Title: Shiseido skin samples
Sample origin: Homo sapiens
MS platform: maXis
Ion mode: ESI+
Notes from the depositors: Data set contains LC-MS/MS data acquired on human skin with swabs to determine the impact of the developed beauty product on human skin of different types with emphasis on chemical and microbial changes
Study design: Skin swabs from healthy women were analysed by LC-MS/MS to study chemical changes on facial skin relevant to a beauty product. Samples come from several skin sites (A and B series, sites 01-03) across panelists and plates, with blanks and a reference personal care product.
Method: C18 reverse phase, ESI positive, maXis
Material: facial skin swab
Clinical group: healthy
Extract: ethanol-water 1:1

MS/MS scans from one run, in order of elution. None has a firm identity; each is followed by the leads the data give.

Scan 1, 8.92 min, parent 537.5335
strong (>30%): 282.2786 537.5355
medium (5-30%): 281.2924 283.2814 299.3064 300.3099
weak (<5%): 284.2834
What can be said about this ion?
Tentatively N-[2-(hexadecanoylamino)ethyl]hexadecanamide, CCCCCCCCCCCCCCCC(=O)NCCNC(=O)CCCCCCCCCCCCCCC or a related isomer (C34H68N2O2, [M+H]+).
Structure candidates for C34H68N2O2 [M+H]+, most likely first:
  N-[2-(hexadecanoylamino)ethyl]hexadecanamide, CCCCCCCCCCCCCCCC(=O)NCCNC(=O)CCCCCCCCCCCCCCC: 0.68
  none of these: 0.32

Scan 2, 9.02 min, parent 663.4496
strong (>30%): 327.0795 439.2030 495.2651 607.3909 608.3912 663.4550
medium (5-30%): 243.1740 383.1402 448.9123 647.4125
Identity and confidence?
Neutral losses: C4H8 to 607.3909. Fragments: 607.3909 C38H56O4P+, 495.2651 C30H40O4P+, 439.2030 C26H32O4P+, 243.1740 C17H23O+. Ion formula probably C42H64O4P+.
Structure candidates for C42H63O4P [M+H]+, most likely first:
  Tris(2,4-di-tert-butylphenyl)phosphate, CC(C)(C)c1ccc(OP(=O)(Oc2ccc(C(C)(C)C)cc2C(C)(C)C)Oc2ccc(C(C)(C)C)cc2C(C)(C)C)c(C(C)(C)C)c1: 0.34
  none of these: 0.66

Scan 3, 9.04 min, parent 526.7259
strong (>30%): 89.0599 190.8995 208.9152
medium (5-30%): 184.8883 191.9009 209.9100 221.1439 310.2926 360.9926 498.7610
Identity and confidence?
Reads as inorganic or metal-containing ion. This scan alone may not settle the call.

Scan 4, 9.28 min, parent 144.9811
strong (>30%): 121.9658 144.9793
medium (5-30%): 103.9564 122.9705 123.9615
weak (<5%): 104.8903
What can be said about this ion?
Reads as inorganic or metal-containing ion.

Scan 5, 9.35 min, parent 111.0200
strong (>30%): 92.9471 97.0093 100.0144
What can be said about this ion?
Ion formula probably C2H8O3P+. This scan alone may not settle the call.

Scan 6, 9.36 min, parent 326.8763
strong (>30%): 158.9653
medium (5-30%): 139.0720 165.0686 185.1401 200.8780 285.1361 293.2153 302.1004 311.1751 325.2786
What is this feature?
Reads as inorganic or metal-containing ion. This scan alone may not settle the call.

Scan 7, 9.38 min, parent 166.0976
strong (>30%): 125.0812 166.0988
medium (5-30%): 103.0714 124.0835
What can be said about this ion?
Ion formula probably C8H12N3O+. This scan alone may not settle the call.

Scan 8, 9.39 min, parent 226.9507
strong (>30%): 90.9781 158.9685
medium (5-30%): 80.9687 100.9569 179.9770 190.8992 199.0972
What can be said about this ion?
Reads as salt cluster ion (C3HO4F3Na3+). This scan alone may not settle the call.

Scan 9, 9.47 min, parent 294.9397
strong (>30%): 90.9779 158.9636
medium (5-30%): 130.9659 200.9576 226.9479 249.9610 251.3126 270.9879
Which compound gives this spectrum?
Reads as inorganic or metal-containing ion.

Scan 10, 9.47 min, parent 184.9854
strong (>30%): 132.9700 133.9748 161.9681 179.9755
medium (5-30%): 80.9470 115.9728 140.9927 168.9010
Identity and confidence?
Reads as inorganic or metal-containing ion. This scan alone may not settle the call.

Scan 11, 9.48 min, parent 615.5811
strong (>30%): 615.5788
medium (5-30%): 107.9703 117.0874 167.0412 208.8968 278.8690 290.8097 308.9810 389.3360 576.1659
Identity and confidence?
Ion formula probably C38H76N2NaO2+. This ion alone may not settle the call.

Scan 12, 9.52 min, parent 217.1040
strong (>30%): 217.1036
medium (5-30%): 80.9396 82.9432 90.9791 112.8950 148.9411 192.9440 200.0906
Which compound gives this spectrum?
Reads as inorganic or metal-containing ion. This scan alone may not settle the call.

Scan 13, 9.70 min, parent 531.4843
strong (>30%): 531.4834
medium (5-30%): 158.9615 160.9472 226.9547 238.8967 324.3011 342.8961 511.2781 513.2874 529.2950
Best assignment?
Composition C32H64N2NaO2+; not identified further. This ion alone may not settle the call.

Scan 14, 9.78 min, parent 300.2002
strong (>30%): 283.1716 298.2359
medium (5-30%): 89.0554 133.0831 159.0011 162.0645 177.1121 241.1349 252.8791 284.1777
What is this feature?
Neutral losses: NH3 to 283.1716. Ion formula probably C12H30NO7+. This scan alone may not settle the call.

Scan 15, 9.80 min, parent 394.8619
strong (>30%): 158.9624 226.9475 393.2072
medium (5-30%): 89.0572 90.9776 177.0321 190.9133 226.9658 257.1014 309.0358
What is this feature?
Reads as salt cluster ion (C3H7O8Cl2Na5K+). This scan alone may not settle the call.

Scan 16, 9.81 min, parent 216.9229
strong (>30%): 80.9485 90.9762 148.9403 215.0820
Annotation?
Reads as salt cluster ion (C2H2O4ClNa4+). This scan alone may not settle the call.

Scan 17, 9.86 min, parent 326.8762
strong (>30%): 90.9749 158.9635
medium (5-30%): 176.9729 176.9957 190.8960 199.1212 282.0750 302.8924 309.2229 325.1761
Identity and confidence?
Reads as salt cluster ion (C2H4O4Cl2F3Na3K+). This scan alone may not settle the call.

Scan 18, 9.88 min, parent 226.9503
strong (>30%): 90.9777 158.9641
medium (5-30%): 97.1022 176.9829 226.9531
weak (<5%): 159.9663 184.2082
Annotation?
Reads as salt cluster ion (C3HO4F3Na3+). This scan alone may not settle the call.

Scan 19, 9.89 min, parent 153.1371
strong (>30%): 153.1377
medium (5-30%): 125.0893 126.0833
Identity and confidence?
Ion formula probably C9H17N2+. This scan alone may not settle the call.

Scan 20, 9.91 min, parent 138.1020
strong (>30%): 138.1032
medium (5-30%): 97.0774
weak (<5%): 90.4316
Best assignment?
Composition C7H12N3+; not identified further. This scan alone may not settle the call.

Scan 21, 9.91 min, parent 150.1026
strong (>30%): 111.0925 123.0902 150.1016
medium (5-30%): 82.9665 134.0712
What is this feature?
Fragment formulas: 123.0902 C7H11N2+, 111.0925 C6H11N2+. Ion C8H12N3+, likely [M+H]+ of C8H11N3; structure open.
Structure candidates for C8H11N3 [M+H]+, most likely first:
  2-tert-butyl-1,3,5-triazacyclohepta-1,3,5,6-tetraene, CC(C)(C)C1=NC=C=NC=N1: 0.07
  1,7-dimethyl-6,7-dihydroimidazo[4,5-c]pyridine, CC1CN=Cc2ncn(C)c21: 0.05
  N-methyl-5-propylidenepyrimidin-4-imine, CCC=C1C=NC=NC1=NC: 0.05
  none of these: 0.83

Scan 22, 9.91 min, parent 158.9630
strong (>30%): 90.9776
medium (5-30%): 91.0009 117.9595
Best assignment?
Reads as salt cluster ion (C2H2O4Na3+). This scan alone may not settle the call.

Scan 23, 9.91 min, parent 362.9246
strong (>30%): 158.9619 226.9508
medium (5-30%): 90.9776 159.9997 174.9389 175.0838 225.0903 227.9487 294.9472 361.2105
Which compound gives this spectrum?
Reads as inorganic or metal-containing ion.

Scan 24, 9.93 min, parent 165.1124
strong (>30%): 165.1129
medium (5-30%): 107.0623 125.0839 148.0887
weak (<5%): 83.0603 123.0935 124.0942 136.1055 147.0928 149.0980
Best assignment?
Ion C8H13N4+, likely [M+H]+ of C8H12N4; structure open. This scan alone may not settle the call.
Structure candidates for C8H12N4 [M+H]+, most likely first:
  5-ethanimidoyl-2,6-dimethylpyrimidin-4-amine, CC(=N)c1c(C)nc(C)nc1N: 0.06
  N'-(4,6-dimethylpyrimidin-2-yl)ethanimidamide, CC(N)=Nc1nc(C)cc(C)n1: 0.04
  none of these: 0.90

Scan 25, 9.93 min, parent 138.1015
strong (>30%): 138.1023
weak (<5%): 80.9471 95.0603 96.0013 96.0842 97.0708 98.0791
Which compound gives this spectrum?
Composition C7H12N3+; not identified further. This scan alone may not settle the call.

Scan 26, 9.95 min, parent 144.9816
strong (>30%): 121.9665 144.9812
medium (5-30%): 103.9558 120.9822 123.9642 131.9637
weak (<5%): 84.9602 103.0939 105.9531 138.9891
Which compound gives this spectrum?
Reads as inorganic or metal-containing ion.

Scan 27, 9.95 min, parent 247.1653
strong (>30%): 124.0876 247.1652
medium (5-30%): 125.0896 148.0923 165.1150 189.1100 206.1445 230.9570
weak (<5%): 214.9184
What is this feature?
Ion formula probably C12H19N6+. This scan alone may not settle the call.

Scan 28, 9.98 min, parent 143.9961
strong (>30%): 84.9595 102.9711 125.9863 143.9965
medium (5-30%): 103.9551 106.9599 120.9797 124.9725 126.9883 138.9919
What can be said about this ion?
Reads as inorganic or metal-containing ion.

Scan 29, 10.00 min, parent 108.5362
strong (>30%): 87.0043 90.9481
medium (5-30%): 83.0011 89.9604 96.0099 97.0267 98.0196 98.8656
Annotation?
Reads as inorganic or metal-containing ion. This scan alone may not settle the call.

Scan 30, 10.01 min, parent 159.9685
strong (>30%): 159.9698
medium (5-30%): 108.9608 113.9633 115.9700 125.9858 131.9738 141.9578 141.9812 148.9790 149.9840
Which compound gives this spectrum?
Reads as inorganic or metal-containing ion. This scan alone may not settle the call.

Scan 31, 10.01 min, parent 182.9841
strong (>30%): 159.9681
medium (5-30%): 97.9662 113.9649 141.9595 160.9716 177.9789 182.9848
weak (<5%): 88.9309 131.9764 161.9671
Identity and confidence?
Reads as inorganic or metal-containing ion.
